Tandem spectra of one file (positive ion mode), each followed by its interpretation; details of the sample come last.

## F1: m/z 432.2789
+++ [>50%]: [89.0600 [C4H9O2+ (*CCOCCO)] 133.0857 [C6H13O3+ (*CCOCCOCCO)]]
+ [<15%]: [87.0444 [C4H7O2+] 90.0632 131.0699 134.0888 177.1116 [C8H17O4+ (*CCOCCOCCOCCO)] 221.1378 415.2530 [C18H39O10+ (loss of NH3)] 416.2559]
Which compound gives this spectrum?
Likely Nonaethylene glycol, OCCOCCOCCOCCOCCOCCOCCOCCOCCO (C18H38O10, [M+NH4]+). Confidence 0.88. Retention 149 s.
Candidates for C18H38O10 [M+NH4]+, with the chance of each: Nonaethylene glycol, OCCOCCOCCOCCOCCOCCOCCOCCOCCO: 0.88; not listed: 0.12

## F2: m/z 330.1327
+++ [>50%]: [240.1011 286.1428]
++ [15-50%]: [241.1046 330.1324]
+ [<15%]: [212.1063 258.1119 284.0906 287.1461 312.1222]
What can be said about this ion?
Ion C18H20NO5+, likely [M+H]+ of C18H19NO5; structure open. Retention 150 s.

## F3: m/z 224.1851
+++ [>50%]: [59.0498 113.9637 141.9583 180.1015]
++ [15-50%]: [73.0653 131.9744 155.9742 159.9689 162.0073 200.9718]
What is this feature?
Ion C10H26NO4+, likely [M+NH4]+ of C10H22O4; structure open. Much of the strong signal is not assigned to this ion. Retention 160 s.

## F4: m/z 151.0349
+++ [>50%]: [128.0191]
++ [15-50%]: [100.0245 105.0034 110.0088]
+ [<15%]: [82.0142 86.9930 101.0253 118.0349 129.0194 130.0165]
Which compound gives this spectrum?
Reads as magnesium adduct ion (MgC5H7N2O2+). Confidence 0.79. Retention 162 s.

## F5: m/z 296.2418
+++ [>50%]: [59.0498 [C3H7O+]]
++ [15-50%]: [117.0910 [C6H13O2+] 251.1845 [C12H27O5+ (loss of C2H7N)]]
+ [<15%]: [73.9132 130.0152 139.9348 175.1325 225.1118 252.1871 291.7413]
What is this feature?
Tentative composition C14H34NO5+. Confidence 0.71. Retention 165 s.
Candidates for C14H30O5 [M+NH4]+, with the chance of each: CCOCC(C)OCC(C)OCC(C)OCC(C)O: 0.27; 2-[2-[2-(2-ethoxypropoxy)propoxy]propoxy]propan-1-ol, CCOC(C)COC(C)COC(C)COC(C)CO: 0.08; CCOCCCOCCCOCCCOCCCO (in silico): 0.03; not listed: 0.62

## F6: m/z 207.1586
+++ [>50%]: [59.0498 [C3H7O+]]
++ [15-50%]: [84.9601]
+ [<15%]: [57.0342 [C3H5O+] 60.0532 73.0653 [C4H9O+] 80.9483 102.9705 125.9860 143.9965 184.9688]
Annotation?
Ion C10H23O4+, likely [M+H]+ of C10H22O4; structure open. Confidence 0.73. Retention 160 s.
Candidates for C10H22O4 [M+H]+, with the chance of each: COCC(C)OCC(C)OCC(C)O: 0.30; 3-[3-(3-methoxypropoxy)propoxy]propan-1-ol, COCCCOCCCOCCCO: 0.04; 2-[2-(2-methoxypropoxy)propoxy]propan-1-ol, COC(C)COC(C)COC(C)CO: 0.04; 1-[2-(2-methoxypropoxy)propoxy]propan-2-ol, COC(C)COC(C)COCC(C)O: 0.03; not listed: 0.59

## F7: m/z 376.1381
+++ [>50%]: [226.0856 [C14H12NO2+]]
++ [15-50%]: [198.0908 [C13H12NO+] 227.0891 254.0804 [C15H12NO3+] 300.1220 332.1482 [C18H22NO5+ (loss of CO2)]]
+ [<15%]: [199.0941 214.0856 [C13H12NO2+] 301.1253 333.1511]
Which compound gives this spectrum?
Ion C19H22NO7+, likely [M+H]+ of C19H21NO7; structure open. Confidence 0.90. Retention 153 s.

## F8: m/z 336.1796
+++ [>50%]: [290.1378 [C16H20NO4+ (loss of C2H6O)] 336.1794 [precursor]]
+ [<15%]: [80.9483 202.0853 [C12H12NO2+] 202.1220 [C13H16NO+] 230.1168 [C14H16NO2+] 248.1276 [C14H18NO3+ (loss of C4H8O2)] 262.1434 [C15H20NO3+ (loss of C3H6O2)] 291.1408 304.1533]
Which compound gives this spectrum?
Ion C18H26NO5+, likely [M+H]+ of C18H25NO5; structure open. Confidence 0.75. Retention 146 s.

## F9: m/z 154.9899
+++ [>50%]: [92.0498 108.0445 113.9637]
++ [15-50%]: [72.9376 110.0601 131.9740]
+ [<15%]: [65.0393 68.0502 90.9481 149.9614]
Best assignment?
Reads as iron adduct ion (FeC4H7N2O+). A better scan would help confirm this. Confidence 0.95. Retention 147 s.

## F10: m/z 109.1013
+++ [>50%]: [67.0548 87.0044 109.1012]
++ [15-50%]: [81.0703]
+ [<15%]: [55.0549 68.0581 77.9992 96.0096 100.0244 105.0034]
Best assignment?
The ion is C8H13+. A better scan would help confirm this. Retention 156 s.

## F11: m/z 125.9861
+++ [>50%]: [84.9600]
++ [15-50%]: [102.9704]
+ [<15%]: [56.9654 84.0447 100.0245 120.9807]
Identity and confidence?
Reads as calcium adduct ion (CaC3H4NO2+). Confidence 0.65. Retention 151 s.

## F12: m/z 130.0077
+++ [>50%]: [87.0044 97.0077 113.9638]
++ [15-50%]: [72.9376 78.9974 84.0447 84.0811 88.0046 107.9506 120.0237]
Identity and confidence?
Formula: undetermined. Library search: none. Retention 162 s.

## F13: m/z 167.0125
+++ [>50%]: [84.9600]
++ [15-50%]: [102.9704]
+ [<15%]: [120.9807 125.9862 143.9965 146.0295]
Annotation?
Reads as inorganic or metal-containing ion. Confidence 0.80. Retention 158 s.

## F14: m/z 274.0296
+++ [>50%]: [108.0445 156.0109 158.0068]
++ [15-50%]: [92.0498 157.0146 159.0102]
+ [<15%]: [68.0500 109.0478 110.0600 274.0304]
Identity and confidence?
Low-mass fragments fit 108.0445 C6H6NO+, 92.0498 C6H6N+, 68.0500 C4H6N+. Formula: undetermined. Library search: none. Retention 149 s.

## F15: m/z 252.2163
+++ [>50%]: [74.0969]
++ [15-50%]: [59.0498 [C3H7O+]]
+ [<15%]: [73.0652 [C4H9O+] 80.9482 90.0066 90.9770 127.1245 150.8449 165.8412 207.1589 [C10H23O4+ (loss of C2H7N)]]
Identity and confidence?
Tentative composition C12H30NO4+. The call may need more than this one scan. Confidence 0.65. Retention 160 s.

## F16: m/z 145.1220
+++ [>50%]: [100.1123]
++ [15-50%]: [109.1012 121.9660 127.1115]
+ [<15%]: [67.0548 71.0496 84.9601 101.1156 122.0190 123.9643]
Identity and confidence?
Ion C8H17O2+, likely [M+H]+ of C8H16O2; structure open. Much of the strong signal is not assigned to this ion. Retention 156 s.

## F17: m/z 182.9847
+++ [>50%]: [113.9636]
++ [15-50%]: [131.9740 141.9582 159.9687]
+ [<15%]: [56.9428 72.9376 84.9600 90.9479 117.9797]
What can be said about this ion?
Reads as inorganic or metal-containing ion. Confidence 0.80. Retention 154 s.

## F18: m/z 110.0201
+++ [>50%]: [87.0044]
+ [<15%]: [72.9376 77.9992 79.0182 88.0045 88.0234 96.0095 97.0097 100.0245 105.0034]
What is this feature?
Reads as magnesium adduct ion (MgC2H4N3O+). Confidence 0.91. Retention 163 s.

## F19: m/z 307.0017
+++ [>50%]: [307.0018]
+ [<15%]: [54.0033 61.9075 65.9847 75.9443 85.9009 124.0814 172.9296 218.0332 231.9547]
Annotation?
The ion is C10H9ClN4NaO2S+. This ion alone may not settle the call. Retention 166 s.

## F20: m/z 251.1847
+++ [>50%]: [59.0498 [C3H7O+]]
++ [15-50%]: [117.0910 [C6H13O2+]]
+ [<15%]: [57.0341 [C3H5O+] 60.0531 80.9482 251.1848 [precursor]]
What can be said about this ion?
Tentatively Tetrapropylene glycol, CC(O)COC(C)COC(C)COC(C)CO (C12H26O5, [M+H]+). Confidence 0.53. Retention 162 s.
Candidates for C12H26O5 [M+H]+, with the chance of each: Tetrapropylene glycol, CC(O)COC(C)COC(C)COC(C)CO: 0.53; CC(O)COCC(C)OC(C)COCC(C)O: 0.07; 1-[2-[2-(2-hydroxypropoxy)propoxy]propoxy]propan-2-ol, CC(O)COCC(C)OCC(C)OCC(C)O: 0.06; 3-[3-[3-(3-hydroxypropoxy)propoxy]propoxy]propan-1-ol, OCCCOCCCOCCCOCCCO: 0.04; not listed: 0.30

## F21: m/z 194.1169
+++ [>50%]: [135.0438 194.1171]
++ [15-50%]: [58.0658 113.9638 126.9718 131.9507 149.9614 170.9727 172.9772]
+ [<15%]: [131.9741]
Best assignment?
The ion is C11H16NO2+. A better scan would help confirm this. Retention 145 s.

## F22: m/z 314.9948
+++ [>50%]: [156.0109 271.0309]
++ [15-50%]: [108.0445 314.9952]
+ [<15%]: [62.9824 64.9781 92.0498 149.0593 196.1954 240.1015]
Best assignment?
Low-mass fragments fit 108.0445 C6H6NO+, 92.0498 C6H6N+. Formula: undetermined. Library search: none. Retention 150 s.

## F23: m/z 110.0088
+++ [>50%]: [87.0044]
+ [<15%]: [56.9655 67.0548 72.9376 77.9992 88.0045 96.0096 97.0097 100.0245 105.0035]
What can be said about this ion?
Reads as magnesium adduct ion (MgC3H4NO2+). Confidence 0.94. Retention 159 s.

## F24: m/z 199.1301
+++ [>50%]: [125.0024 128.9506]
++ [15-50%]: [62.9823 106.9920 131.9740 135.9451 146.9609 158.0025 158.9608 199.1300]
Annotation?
Formula: undetermined. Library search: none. Retention 155 s.

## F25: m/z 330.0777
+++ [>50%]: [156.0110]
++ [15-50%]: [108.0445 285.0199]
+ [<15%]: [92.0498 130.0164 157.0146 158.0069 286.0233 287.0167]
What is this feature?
Precursor loses C2H7N to 285.0199. Low-mass fragments fit 108.0445 C6H6NO+, 92.0498 C6H6N+. Formula: undetermined. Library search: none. Retention 167 s.

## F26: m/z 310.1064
+++ [>50%]: [310.1064 [precursor]]
++ [15-50%]: [238.0858 [C15H12NO2+ (loss of C3H4O2)] 282.0752 [C16H12NO4+ (loss of C2H4)]]
+ [<15%]: [118.8786 131.0256 210.0542 [C13H8NO2+] 241.2977 257.0946 283.0795 288.6885]
Annotation?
Ion C18H16NO4+, likely [M+H]+ of C18H15NO4; structure open. A better scan would help confirm this. Confidence 0.75. Retention 165 s.
Candidates for C18H15NO4 [M+H]+, with the chance of each: ethyl 4-(1,3-dioxo-4H-isoquinolin-2-yl)benzoate, CCOC(=O)c1ccc(N2C(=O)Cc3ccccc3C2=O)cc1: 0.25; not listed: 0.75

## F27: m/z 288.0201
+++ [>50%]: [156.0110 [C6H6NO2S+]]
++ [15-50%]: [92.0497 [C6H6N+] 108.0445 [C6H6NO+] 157.0146 158.0069]
+ [<15%]: [68.0500 [C4H6N+] 109.0478 110.0601 [C6H8NO+] 159.0101 288.0202 [precursor]]
Best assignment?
Tentatively Cc1onc(NS(=O)(=O)c2ccc(N)cc2)c1Cl (C10H10ClN3O3S, [M+H]+). Confidence 0.67. Retention 166 s.
Candidates for C10H10ClN3O3S [M+H]+, with the chance of each: Cc1onc(NS(=O)(=O)c2ccc(N)cc2)c1Cl: 0.67; not listed: 0.33

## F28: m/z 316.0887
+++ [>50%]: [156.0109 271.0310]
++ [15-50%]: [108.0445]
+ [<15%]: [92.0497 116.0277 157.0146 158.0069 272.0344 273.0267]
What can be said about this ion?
Precursor loses C2H7N to 271.0310. Low-mass fragments fit 108.0445 C6H6NO+, 92.0497 C6H6N+. Formula: undetermined. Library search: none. Retention 149 s.

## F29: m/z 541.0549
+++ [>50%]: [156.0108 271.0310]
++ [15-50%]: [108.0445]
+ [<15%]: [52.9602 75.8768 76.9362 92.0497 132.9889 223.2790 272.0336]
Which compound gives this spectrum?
The ion at 271.0310 would be the monomer if this is a proton-bound dimer. Low-mass fragments fit 108.0445 C6H6NO+, 92.0497 C6H6N+. Formula: undetermined. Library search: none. Retention 149 s.

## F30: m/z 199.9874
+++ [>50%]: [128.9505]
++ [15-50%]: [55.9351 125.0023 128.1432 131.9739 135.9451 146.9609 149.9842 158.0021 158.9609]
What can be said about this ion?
Reads as inorganic or metal-containing ion. Confidence 0.80. Retention 150 s.

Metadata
Instrument: Q Exactive
Run type: pooled QC
Project: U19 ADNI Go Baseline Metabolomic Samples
